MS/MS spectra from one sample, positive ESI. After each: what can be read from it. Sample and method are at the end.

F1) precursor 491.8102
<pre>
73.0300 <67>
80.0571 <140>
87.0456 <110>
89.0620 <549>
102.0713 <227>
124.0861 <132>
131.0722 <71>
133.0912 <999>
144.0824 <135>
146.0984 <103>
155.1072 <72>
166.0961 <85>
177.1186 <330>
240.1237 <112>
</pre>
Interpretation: By mass alone: 87.0456 C4H7O2+, 73.0300 C3H5O2+. No formula scored well. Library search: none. RT 234 s.

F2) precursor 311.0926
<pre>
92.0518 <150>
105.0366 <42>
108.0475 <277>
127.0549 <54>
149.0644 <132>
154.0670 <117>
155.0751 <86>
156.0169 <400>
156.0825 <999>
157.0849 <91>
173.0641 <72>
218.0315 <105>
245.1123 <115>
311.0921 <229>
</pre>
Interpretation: No formula scored well. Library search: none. RT 231 s.

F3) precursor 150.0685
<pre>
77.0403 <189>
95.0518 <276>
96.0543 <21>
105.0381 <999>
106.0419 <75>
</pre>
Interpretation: Ranked ion formulas (unconfirmed): C4H12N3OS+ (score 0.09, explains 74%). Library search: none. RT 222 s.

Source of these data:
Species: Homo sapiens
MS platform: maXis
Preparation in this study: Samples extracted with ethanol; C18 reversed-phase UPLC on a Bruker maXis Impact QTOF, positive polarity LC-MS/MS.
Material: skin swab
Method: C18 RP-UPLC maXis Impact positive mode
Clinical group: healthy late preterm infant
